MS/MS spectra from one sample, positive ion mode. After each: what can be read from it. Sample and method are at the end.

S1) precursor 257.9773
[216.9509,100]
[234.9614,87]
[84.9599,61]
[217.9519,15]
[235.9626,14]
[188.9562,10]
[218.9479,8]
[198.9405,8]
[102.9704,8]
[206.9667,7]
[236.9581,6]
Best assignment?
Likely inorganic or metal-containing ion. It comes off at 12 s.

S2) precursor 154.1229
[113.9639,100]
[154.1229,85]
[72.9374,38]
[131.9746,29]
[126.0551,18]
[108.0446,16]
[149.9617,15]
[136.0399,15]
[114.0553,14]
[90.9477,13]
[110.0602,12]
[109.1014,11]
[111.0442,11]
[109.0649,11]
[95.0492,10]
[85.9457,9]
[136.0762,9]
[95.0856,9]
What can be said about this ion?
Tentative composition C9H16NO+. This scan alone may not settle the call. Some main peaks are unassigned, so the spectrum may be mixed. It comes off at 11 s.

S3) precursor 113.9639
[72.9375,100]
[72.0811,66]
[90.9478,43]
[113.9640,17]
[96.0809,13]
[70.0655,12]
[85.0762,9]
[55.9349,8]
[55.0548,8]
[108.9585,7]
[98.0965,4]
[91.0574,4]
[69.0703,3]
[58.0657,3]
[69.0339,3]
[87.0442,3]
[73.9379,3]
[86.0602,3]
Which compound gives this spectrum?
Likely iron adduct ion: FeC2H4NO+. This scan alone may not settle the call. It comes off at 3 s.

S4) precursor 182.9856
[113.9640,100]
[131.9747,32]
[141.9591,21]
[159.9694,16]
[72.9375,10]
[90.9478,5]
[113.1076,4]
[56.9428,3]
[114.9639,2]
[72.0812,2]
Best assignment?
Likely inorganic or metal-containing ion. It comes off at 3 s.

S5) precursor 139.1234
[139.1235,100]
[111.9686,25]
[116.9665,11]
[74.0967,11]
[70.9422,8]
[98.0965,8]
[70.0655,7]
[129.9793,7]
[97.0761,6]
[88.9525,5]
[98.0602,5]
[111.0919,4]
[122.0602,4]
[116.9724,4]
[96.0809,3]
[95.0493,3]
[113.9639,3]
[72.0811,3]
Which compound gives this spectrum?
Tentative composition C8H15N2+. This spectrum alone may not be enough to confirm it. It comes off at 4 s.

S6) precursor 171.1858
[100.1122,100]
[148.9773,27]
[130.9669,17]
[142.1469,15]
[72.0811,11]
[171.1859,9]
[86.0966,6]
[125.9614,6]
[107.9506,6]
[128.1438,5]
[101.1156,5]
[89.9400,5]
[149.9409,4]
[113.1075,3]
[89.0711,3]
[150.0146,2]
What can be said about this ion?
Ion C10H23N2+, likely [M+H]+ of C10H22N2; structure open. It comes off at 4 s.
Candidates for C10H22N2 [M+H]+, with the chance of each: N,N,N',N'-tetraethylethene-1,2-diamine, CCN(C=CN(CC)CC)CC, p=0.17 | other, p=0.83
Fragment ions: 72.0811 C4H10N+ loss of C6H13N | 86.0966 C5H12N+ loss of C5H11N | 100.1122 C6H14N+ loss of C4H9N | 128.1438 C8H18N+ loss of C2H5N | 171.1859 precursor

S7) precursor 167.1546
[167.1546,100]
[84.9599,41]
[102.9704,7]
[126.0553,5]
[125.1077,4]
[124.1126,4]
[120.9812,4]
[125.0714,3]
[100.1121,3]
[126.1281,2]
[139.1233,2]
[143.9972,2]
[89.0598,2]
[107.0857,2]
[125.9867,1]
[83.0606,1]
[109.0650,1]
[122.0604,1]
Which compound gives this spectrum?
Tentative composition C10H19N2+. This spectrum alone may not be enough to confirm it. It comes off at 4 s.

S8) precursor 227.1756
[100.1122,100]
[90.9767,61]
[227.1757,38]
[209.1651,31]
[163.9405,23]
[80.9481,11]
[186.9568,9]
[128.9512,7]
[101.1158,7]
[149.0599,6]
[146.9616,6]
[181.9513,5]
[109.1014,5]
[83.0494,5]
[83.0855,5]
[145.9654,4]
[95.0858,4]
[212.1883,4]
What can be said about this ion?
Tentative composition C12H23N2O2+. It comes off at 6 s.
Candidates for C12H22N2O2 [M+H]+, with the chance of each: 1,8-diazacyclotetradecane-2,7-dione, O=C1CCCCC(=O)NCCCCCCN1, p=0.24 | other, p=0.76
Fragment ions: 83.0494 C5H7O+ | 83.0855 C6H11+ | 95.0858 C7H11+ | 100.1122 C6H14N+ | 109.1014 C8H13+ | 209.1651 C12H21N2O+ loss of H2O | 227.1757 precursor

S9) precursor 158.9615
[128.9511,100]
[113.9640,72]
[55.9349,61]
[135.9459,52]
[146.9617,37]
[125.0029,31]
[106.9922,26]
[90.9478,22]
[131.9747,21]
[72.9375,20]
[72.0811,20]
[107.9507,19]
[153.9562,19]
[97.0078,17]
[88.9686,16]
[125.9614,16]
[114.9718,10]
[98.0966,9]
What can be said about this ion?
Likely inorganic or metal-containing ion. It comes off at 3 s.

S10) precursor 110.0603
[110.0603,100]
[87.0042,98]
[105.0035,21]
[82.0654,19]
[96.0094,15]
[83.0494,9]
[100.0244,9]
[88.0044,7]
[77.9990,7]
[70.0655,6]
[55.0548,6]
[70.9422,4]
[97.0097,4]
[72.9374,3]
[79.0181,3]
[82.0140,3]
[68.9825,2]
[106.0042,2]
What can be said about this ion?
Tentative composition C6H8NO+. This scan alone may not settle the call. Some main peaks are unassigned, so the spectrum may be mixed. It comes off at 7 s.

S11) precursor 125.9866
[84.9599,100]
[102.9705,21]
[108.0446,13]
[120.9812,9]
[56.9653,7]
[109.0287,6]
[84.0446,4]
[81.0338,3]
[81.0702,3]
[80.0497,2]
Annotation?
Likely calcium adduct ion: CaC3H4NO2+. It comes off at 5 s.

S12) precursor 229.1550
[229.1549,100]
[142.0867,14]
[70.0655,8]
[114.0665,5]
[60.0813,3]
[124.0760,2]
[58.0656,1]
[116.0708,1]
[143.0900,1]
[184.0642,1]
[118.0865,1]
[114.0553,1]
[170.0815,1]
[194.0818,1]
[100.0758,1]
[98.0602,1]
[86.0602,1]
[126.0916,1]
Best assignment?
Tentatively Tmap, CC(C(=O)N1CCCC1C(=O)[O-])[N+](C)(C)C (C11H21N2O3, [M]+). Likely class: Carboxylic acids and derivatives. It comes off at 16 s.
Candidates for C11H20N2O3 [M]+, with the chance of each: Tmap, CC(C(=O)N1CCCC1C(=O)[O-])[N+](C)(C)C, p=0.69 | other, p=0.31
Fragment ions: 58.0656 C3H8N+ | 60.0813 C3H10N+ | 70.0655 C4H8N+ | 86.0602 C4H8NO+ | 98.0602 C5H8NO+ | 100.0758 C5H10NO+ | 114.0553 C5H8NO2+ | 118.0865 C5H12NO2+ | 124.0760 C7H10NO+ | 142.0867 C7H12NO2+ loss of C4H9NO | 170.0815 C8H12NO3+ loss of C3H9N | 229.1549 precursor

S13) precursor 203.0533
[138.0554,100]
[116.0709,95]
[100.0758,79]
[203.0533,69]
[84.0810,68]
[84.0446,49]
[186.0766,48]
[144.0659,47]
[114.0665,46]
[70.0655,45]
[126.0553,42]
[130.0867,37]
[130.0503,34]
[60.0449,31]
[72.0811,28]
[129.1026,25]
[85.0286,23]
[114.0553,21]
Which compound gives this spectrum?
Small ions: 138.0554 C7H8NO2+, 130.0503 C5H8NO3+, 126.0553 C6H8NO2+, 85.0286 C4H5O2+, 84.0446 C4H6NO+, 60.0449 C2H6NO+. It comes off at 15 s.

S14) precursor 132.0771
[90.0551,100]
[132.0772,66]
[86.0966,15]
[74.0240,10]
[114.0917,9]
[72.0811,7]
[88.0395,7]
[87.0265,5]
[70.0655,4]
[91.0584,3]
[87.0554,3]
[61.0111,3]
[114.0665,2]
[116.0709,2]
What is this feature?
Likely Creatine, CN(CC(=O)O)C(=N)N (C4H9N3O2, [M+H]+). Likely class: Carboxylic acids and derivatives. It comes off at 16 s.
Candidates for C4H9N3O2 [M+H]+, with the chance of each: Creatine, CN(CC(=O)O)C(=N)N, p=0.87 | other, p=0.13
Fragment ions: 74.0240 C2H4NO2+ loss of C2H6N2 | 88.0395 C3H6NO2+ loss of CH4N2 | 90.0551 C3H8NO2+ loss of CH2N2 | 132.0772 precursor

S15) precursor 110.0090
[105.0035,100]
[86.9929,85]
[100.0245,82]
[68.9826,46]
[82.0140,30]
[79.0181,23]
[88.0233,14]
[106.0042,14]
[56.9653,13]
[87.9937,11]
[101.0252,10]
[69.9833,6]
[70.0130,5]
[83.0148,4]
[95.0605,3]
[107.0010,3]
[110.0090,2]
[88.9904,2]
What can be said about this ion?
Likely magnesium adduct ion: MgC3H4NO2+. It comes off at 13 s.

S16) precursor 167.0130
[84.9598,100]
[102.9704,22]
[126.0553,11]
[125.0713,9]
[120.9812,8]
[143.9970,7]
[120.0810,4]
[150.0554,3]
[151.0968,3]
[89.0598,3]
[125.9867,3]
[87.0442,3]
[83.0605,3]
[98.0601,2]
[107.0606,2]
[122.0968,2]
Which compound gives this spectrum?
Likely calcium adduct ion: CaC5H7N2O2+. It comes off at 10 s.

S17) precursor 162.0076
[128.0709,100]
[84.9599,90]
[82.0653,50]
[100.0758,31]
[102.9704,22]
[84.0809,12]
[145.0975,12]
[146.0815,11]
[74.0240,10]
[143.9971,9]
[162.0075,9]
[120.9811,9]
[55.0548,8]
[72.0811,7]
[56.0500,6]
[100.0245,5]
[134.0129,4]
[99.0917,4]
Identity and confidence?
Likely inorganic or metal-containing ion. This scan alone may not settle the call. It comes off at 12 s.

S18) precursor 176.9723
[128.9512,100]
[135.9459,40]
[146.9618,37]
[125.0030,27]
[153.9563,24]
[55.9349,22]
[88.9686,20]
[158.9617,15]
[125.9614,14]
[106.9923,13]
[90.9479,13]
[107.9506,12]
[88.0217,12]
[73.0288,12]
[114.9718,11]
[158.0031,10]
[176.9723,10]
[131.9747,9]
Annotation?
Likely inorganic or metal-containing ion. It comes off at 6 s.

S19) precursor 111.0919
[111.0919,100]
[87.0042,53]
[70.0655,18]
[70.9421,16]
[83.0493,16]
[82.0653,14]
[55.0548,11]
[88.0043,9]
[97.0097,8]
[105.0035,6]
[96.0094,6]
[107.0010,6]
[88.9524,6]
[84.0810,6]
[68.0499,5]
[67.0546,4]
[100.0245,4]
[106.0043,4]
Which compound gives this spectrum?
Tentative composition C6H11N2+. This spectrum alone may not be enough to confirm it. It comes off at 5 s.

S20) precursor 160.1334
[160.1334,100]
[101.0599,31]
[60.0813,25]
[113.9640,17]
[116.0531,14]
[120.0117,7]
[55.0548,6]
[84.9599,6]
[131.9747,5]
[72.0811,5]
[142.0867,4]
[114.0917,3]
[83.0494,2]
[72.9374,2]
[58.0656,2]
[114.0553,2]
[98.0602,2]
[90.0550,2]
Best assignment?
Ion formula C8H18NO2+; adduct and structure open. This scan alone may not settle the call. It comes off at 17 s.
Fragment ions: 55.0548 C4H7+ | 58.0656 C3H8N+ | 60.0813 C3H10N+ | 72.0811 C4H10N+ loss of C4H8O2 | 83.0494 C5H7O+ loss of C3H11NO | 90.0550 C3H8NO2+ loss of C5H10 | 98.0602 C5H8NO+ loss of C3H10O | 101.0599 C5H9O2+ loss of C3H9N | 114.0917 C6H12NO+ loss of C2H6O | 160.1334 precursor

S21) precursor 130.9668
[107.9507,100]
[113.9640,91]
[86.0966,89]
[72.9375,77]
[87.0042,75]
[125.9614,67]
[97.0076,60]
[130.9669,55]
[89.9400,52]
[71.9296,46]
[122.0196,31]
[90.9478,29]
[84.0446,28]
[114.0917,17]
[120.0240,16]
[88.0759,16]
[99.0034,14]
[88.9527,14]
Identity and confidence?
Likely iron adduct ion: FeC2H5NO2+. It comes off at 5 s.

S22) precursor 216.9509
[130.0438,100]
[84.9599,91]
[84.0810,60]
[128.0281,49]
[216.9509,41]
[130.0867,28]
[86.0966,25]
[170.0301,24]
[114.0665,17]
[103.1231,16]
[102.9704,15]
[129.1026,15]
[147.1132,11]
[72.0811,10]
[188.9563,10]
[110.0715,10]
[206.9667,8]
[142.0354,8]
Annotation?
Not annotated. It comes off at 14 s.

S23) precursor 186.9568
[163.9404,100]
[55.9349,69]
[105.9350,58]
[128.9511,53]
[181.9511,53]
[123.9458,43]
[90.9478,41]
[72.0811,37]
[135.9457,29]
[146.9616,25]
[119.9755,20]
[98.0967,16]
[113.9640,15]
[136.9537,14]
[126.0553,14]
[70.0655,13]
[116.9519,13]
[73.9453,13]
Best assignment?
Likely inorganic or metal-containing ion. It comes off at 5 s.

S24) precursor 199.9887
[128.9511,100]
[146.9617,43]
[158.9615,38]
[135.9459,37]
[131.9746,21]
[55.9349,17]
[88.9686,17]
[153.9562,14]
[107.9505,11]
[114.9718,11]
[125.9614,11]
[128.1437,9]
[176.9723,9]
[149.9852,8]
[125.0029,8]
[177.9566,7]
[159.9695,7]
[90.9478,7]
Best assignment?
Likely inorganic or metal-containing ion. It comes off at 7 s.

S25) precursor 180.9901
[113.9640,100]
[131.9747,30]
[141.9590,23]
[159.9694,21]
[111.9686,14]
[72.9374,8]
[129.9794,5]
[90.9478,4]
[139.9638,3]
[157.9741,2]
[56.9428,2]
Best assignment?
Likely inorganic or metal-containing ion. It comes off at 8 s.

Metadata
Sample origin: Homo sapiens
MS platform: Q Exactive
Preparation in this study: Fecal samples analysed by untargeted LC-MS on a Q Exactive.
Material: feces
Clinical group: inflammatory bowel disease
Dataset: IBD Stool Samples Metabolomics
Tags: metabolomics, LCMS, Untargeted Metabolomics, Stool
